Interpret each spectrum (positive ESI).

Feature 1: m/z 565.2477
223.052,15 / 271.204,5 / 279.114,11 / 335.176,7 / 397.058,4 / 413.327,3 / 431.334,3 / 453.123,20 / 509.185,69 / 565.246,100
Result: Ion formula probably C29H43O7P2+. (p = 0.58). Observed at 4.7 min.
Annotated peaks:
  223.052 C11H12O3P+
  271.204 C19H27O+
  397.058 C17H19O7P2+
  453.123 C21H27O7P2+
  509.185 C25H35O7P2+
  565.246 C29H43O7P2+ (precursor)

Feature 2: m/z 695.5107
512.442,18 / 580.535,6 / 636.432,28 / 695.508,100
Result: The ion is C37H73N2NaO6P+. This scan alone may not settle the call. Observed at 4.5 min.

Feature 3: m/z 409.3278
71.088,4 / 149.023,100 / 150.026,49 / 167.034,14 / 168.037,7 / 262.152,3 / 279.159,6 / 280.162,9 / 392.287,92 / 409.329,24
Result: The ion is C23H46NaO4+. This ion alone may not settle the call. Observed at 4.0 min.

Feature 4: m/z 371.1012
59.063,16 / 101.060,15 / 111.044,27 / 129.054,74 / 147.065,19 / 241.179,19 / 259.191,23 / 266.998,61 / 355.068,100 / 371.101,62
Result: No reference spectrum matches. No confident formula. Low-mass fragments fit 111.044 C6H7O2+, 101.060 C5H9O2+. Observed at 3.9 min.

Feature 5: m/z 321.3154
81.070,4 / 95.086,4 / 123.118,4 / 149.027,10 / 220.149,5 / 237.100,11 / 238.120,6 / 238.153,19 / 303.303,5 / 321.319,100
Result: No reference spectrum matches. No confident formula. Low-mass fragments fit 123.118 C9H15+, 95.086 C7H11+, 81.070 C6H9+. Observed at 4.5 min.

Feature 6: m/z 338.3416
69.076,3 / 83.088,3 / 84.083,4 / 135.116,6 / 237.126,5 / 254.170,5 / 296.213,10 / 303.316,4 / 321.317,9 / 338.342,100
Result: Ion formula probably C22H44NO+. Observed at 3.7 min.

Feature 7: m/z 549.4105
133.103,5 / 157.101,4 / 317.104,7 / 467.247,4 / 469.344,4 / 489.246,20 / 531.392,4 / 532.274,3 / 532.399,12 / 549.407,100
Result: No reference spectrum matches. No confident formula. Low-mass fragments fit 157.101 C12H13+. Observed at 4.5 min.

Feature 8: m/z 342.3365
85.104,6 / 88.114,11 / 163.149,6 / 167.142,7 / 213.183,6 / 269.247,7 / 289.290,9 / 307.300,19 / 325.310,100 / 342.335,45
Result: The ion is C21H44NO2+. This scan alone may not settle the call. (p = 0.95). Observed at 4.0 min.
Annotated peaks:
  269.247 C17H33O2+
  289.290 C21H37+
  307.300 C21H39O+
  325.310 C21H41O2+
  342.335 C21H44NO2+ (precursor)

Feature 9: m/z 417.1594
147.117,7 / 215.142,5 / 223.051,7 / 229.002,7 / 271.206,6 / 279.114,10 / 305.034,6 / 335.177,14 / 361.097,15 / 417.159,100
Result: [M+H]+ of C19H30O6P2; best candidate, uncertain: CC(C)(C)c1ccc(OP2OCC3(COP(O)OC3)CO2)c(C(C)(C)C)c1. Class: Benzene and substituted derivatives. (p = 0.60). Observed at 4.5 min.
Structure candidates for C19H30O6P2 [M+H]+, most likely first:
  CC(C)(C)c1ccc(OP2OCC3(COP(O)OC3)CO2)c(C(C)(C)C)c1, p=0.60
  other, p=0.40
Annotated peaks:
  147.117 C11H15+
  215.142 C15H19O+
  223.051 C11H12O3P+
  229.002 C5H11O6P2+
  279.114 C15H20O3P+
  305.034 C11H15O6P2+
  335.177 C19H28O3P+
  361.097 C15H23O6P2+
  417.159 C19H31O6P2+ (precursor)

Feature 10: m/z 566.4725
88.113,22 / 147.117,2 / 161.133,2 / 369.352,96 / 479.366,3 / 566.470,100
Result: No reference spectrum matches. Tentative formulas, best first: C41H60N+ (score 0.32, explains 69%). Observed at 4.1 min.

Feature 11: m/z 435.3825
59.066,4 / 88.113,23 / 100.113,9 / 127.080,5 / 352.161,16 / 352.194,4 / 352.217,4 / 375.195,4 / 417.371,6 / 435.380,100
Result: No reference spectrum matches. No confident formula. Neutral losses: H2O to 417.371. Low-mass fragments fit 100.113 C6H14N+. Observed at 3.7 min.

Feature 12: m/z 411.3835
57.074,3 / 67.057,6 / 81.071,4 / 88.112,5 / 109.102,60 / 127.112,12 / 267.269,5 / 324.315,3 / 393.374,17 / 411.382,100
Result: Ion formula probably C26H51O3+. This scan alone may not settle the call. Observed at 4.5 min.

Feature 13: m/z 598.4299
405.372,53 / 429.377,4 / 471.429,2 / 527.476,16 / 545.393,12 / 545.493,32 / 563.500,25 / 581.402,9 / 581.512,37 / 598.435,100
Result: Ion formula probably C33H60NO8+. This scan alone may not settle the call. Observed at 4.0 min.

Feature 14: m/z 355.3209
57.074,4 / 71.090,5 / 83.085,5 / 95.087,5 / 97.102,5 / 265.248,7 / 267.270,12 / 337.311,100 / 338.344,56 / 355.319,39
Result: Ion formula probably C22H43O3+. This ion alone may not settle the call. (p = 0.80). Observed at 4.7 min.
Annotated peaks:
  83.085 C6H11+
  97.102 C7H13+
  337.311 C22H41O2+
  355.319 C22H43O3+ (precursor)

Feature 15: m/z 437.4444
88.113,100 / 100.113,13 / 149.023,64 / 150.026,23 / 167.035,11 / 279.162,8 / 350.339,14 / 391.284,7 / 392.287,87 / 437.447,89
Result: Ion formula probably C28H57N2O+. This scan alone may not settle the call. Observed at 4.4 min.

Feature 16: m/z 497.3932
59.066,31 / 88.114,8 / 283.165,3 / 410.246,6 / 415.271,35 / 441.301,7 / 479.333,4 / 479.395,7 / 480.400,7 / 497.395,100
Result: The ion is C28H53N2O5+. This ion alone may not settle the call. Observed at 4.0 min.

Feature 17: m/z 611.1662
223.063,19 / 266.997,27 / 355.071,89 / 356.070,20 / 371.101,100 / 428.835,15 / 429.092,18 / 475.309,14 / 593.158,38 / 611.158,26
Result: Reads as siloxane background ion. This scan alone may not settle the call. (p = 0.93). Observed at 3.9 min.

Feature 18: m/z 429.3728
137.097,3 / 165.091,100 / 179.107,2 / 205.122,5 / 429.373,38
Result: Ion formula probably C29H49O2+. (p = 0.90). Observed at 4.8 min.
Annotated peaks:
  165.091 C10H13O2+
  205.122 C13H17O2+
  429.373 C29H49O2+ (precursor)

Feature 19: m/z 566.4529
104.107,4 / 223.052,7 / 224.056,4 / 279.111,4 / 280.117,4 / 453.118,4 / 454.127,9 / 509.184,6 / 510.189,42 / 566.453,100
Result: Ion formula probably C30H65NO6P+. Observed at 4.6 min.

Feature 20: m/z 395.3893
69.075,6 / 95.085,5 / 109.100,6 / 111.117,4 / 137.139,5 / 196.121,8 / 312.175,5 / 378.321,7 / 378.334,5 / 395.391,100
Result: The ion is C26H51O2+. This scan alone may not settle the call. Observed at 3.7 min.

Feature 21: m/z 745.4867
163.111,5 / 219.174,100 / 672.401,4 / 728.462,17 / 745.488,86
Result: [M+NH4]+ of C44H61N3O6; best candidate, uncertain: CC(C)(C)c1cc(Cn2c(=O)n(Cc3cc(C(C)(C)C)c(O)c(C(C)(C)C)c3)c(=O)n(Cc3cc(C(C)(C)C)c(O)c(C(C)(C)C)c3)c2=O)ccc1O. Class: Benzene and substituted derivatives. (p = 0.67). Observed at 4.2 min.
Structure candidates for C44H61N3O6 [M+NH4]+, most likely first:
  CC(C)(C)c1cc(Cn2c(=O)n(Cc3cc(C(C)(C)C)c(O)c(C(C)(C)C)c3)c(=O)n(Cc3cc(C(C)(C)C)c(O)c(C(C)(C)C)c3)c2=O)ccc1O, p=0.67
  other, p=0.33
Annotated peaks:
  163.111 C11H15O+
  219.174 C15H23O+
  728.462 C44H62N3O6+
  745.488 C44H65N4O6+ (precursor)

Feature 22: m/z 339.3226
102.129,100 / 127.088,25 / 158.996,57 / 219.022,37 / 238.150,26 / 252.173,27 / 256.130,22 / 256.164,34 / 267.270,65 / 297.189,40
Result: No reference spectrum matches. No confident formula. Observed at 4.9 min.

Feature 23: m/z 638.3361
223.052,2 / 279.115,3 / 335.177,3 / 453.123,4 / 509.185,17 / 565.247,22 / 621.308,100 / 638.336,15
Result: Ion formula probably C33H54NO7P2+. (p = 0.59). Observed at 4.9 min.
Structure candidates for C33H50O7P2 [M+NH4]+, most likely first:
  CC(C)(C)c1ccc(OP2OCC3(CO2)COP(=O)(Oc2ccc(C(C)(C)C)cc2C(C)(C)C)OC3)c(C(C)(C)C)c1, p=0.39
  other, p=0.61
Annotated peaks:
  453.123 C21H27O7P2+
  509.185 C25H35O7P2+
  565.247 C29H43O7P2+
  621.308 C33H51O7P2+
  638.336 C33H54NO7P2+ (precursor)

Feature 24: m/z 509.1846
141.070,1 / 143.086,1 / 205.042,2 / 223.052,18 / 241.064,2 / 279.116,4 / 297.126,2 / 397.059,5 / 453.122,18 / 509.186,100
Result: Reads as metal adduct ion. (p = 0.66). Observed at 4.7 min.

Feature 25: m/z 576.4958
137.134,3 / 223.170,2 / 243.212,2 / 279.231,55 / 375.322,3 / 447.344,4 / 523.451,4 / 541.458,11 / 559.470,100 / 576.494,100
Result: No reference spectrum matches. Tentative formulas, best first: C34H67NNaO4+ (score 0.13, explains 79%). Neutral losses: NH3 to 559.470, H2O + NH3 to 541.458. Observed at 4.0 min.

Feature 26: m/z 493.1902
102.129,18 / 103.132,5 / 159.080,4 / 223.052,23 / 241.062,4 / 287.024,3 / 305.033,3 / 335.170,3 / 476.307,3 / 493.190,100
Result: Likely formula C25H34O6P2 ([M+H]+, ion C25H35O6P2+). (p = 0.82). Observed at 4.5 min.
Structure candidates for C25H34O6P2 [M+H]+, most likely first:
  CC(C)(C)c1ccccc1OP1OCC2(CO1)COP(Oc1ccccc1C(C)(C)C)OC2, p=0.23
  CC(C)(C)c1ccc(OP2OCC3(COP(Oc4ccccc4)OC3)CO2)c(C(C)(C)C)c1 (in silico), p=0.13
  other, p=0.64
Annotated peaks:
  159.080 C11H11O+
  223.052 C11H12O3P+
  287.024 C11H13O5P2+
  305.033 C11H15O6P2+
  493.190 C25H35O6P2+ (precursor)

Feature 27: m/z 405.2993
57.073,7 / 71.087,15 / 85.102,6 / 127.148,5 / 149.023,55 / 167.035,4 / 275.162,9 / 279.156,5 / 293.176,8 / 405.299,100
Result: Likely formula C25H40O4 ([M+H]+, ion C25H41O4+). Class: Benzene and substituted derivatives. This scan alone may not settle the call. (p = 0.90). Observed at 4.3 min.
Structure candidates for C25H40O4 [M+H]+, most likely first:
  CC(C)CCCCCCOC(=O)c1ccccc1C(=O)OCCCCCC(C)C, p=0.12
  2-O-nonyl 1-O-octyl benzene-1,2-dicarboxylate, CCCCCCCCCOC(=O)c1ccccc1C(=O)OCCCCCCCC, p=0.05
  2-O-nonan-2-yl 1-O-octyl benzene-1,2-dicarboxylate, CCCCCCCCOC(=O)c1ccccc1C(=O)OC(C)CCCCCCC, p=0.04
  2-O-(6-methylheptyl) 1-O-nonyl benzene-1,2-dicarboxylate, CCCCCCCCCOC(=O)c1ccccc1C(=O)OCCCCCC(C)C, p=0.04
  other, p=0.75
Annotated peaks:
  85.102 C6H13+
  127.148 C9H19+
  149.023 C8H5O3+
  293.176 C17H25O4+
  405.299 C25H41O4+ (precursor)

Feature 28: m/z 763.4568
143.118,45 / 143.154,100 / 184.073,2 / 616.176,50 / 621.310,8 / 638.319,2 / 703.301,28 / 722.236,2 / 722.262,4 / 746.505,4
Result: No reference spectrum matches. No confident formula. Low-mass fragments fit 143.154 C8H19N2+, 143.118 C7H15N2O+. Observed at 4.7 min.

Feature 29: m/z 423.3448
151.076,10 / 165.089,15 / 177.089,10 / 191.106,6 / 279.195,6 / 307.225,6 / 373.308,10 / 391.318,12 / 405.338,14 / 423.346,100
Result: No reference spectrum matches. No confident formula. Neutral losses: CH4O to 391.318. Low-mass fragments fit 151.076 C9H11O2+. Observed at 4.9 min.

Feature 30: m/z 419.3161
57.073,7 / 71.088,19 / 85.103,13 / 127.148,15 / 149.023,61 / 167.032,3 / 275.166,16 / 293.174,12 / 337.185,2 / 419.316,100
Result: Likely formula C26H42O4 ([M+H]+, ion C26H43O4+). Class: Benzene and substituted derivatives. This scan alone may not settle the call. (p = 0.85). Observed at 4.6 min.
Structure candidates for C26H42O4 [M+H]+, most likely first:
  Bis(3,5,5-trimethylhexyl) phthalate, CC(CCOC(=O)c1ccccc1C(=O)OCCC(C)CC(C)(C)C)CC(C)(C)C, p=0.09
  bis(4,5-dimethylheptyl) benzene-1,2-dicarboxylate, CCC(C)C(C)CCCOC(=O)c1ccccc1C(=O)OCCCC(C)C(C)CC, p=0.04
  bis(4,6-dimethylheptyl) benzene-1,2-dicarboxylate, CC(C)CC(C)CCCOC(=O)c1ccccc1C(=O)OCCCC(C)CC(C)C, p=0.03
  bis(4,5,5-trimethylhexyl) benzene-1,2-dicarboxylate, CC(CCCOC(=O)c1ccccc1C(=O)OCCCC(C)C(C)(C)C)C(C)(C)C, p=0.03
  other, p=0.81
Annotated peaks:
  127.148 C9H19+
  149.023 C8H5O3+
  275.166 C17H23O3+
  293.174 C17H25O4+
  419.316 C26H43O4+ (precursor)

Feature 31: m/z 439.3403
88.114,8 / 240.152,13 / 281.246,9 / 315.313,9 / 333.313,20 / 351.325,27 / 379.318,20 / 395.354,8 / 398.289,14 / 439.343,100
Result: Ion formula probably C26H47O5+. This scan alone may not settle the call. Observed at 4.0 min.

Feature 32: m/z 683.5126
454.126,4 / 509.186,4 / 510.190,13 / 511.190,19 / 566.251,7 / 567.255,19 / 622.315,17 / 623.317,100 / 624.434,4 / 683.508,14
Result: Ion formula probably C36H73N2NaO6P+. Much of the strong signal is not assigned to this ion. Observed at 4.6 min.

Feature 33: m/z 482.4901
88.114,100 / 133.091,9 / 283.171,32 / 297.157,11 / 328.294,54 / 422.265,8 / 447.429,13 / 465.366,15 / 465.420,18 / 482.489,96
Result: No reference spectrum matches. No confident formula. Observed at 3.7 min.

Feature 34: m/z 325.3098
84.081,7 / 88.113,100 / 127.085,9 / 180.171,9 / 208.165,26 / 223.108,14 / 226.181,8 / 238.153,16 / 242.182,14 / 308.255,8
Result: Ion formula probably C21H41O2+. This ion alone may not settle the call. Observed at 4.0 min.

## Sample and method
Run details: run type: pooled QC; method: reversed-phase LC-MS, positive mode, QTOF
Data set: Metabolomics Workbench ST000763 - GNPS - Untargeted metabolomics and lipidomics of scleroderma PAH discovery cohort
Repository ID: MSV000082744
